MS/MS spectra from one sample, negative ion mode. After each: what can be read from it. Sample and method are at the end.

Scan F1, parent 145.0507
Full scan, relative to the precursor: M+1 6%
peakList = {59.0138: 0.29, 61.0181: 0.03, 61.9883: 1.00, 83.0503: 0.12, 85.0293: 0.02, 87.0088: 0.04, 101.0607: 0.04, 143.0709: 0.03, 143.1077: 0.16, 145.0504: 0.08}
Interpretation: The ion is C6H9O4-. Much of the strong signal is not assigned to this ion. tR 740 s. Collision energy 30.

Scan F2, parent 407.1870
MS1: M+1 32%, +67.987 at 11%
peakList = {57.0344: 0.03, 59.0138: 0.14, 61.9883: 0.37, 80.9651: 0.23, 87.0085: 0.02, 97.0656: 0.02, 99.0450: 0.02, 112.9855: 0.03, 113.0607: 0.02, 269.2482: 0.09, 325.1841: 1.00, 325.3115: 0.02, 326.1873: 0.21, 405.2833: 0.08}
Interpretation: Reads as metal adduct ion. (p = 0.52). tR 740 s. Collision energy 30.

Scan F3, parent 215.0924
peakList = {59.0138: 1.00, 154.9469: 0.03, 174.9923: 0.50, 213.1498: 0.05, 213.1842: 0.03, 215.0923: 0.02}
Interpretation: Ion formula probably C10H15O5-. (p = 0.76) The spectrum may be mixed. tR 740 s. Collision energy 30.
Peaks:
  59.0138 C2H3O2-
  215.0923 C10H15O5- (precursor)

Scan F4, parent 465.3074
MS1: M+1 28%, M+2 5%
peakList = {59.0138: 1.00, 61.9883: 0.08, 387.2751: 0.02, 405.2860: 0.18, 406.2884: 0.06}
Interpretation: Losses from the precursor: C2H4O2 to 405.2860. By mass alone: 59.0138 C2H3O2-. tR 740 s. Collision energy 30.

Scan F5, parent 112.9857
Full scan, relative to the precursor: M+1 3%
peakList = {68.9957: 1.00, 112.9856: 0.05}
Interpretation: Tentatively Trifluoroacetic acid, O=C(O)C(F)(F)F or a related isomer (C2HF3O2, [M-H]-). Class: Carboxylic acids and derivatives. (p = 0.52). tR 741 s. Collision energy 30.
Peaks:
  68.9957 CF3- (CO2 lost)
  112.9856 C2F3O2- (precursor)
Candidates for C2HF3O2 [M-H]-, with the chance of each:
  Trifluoroacetic acid, O=C(O)C(F)(F)F (0.49)
  other (0.51)

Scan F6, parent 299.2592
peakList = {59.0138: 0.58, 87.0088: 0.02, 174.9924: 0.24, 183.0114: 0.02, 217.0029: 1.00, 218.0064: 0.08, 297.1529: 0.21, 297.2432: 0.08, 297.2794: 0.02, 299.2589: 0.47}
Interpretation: Ion formula probably C18H35O3-. Much of the strong signal is not assigned to this ion. The spectrum may be mixed. tR 741 s. Collision energy 30.

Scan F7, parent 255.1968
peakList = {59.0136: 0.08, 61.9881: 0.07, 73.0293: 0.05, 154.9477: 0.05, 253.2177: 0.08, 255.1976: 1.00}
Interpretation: The ion is C15H27O3-. This scan alone may not settle the call. The spectrum may be mixed. tR 741 s. Collision energy 30.

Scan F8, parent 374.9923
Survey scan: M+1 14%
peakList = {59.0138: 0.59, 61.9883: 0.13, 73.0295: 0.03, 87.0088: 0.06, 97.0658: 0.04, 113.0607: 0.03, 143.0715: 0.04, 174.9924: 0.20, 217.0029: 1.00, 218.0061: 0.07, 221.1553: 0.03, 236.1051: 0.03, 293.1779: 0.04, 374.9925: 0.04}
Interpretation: By mass alone: 87.0088 C3H3O3-, 59.0138 C2H3O2-. tR 741 s. Collision energy 30.

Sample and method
Organism: Homo sapiens
Acquired on: Thermo Q Exactive Orbitrap
Run details: treatment: ayahuasca; material: blood serum; clinical group: healthy control; chromatography: Reversed phase; ACQUITY UPLC BEH C18 (50 x 2.1 mm, 1.7 µm); sample source: Blood serum
Dataset: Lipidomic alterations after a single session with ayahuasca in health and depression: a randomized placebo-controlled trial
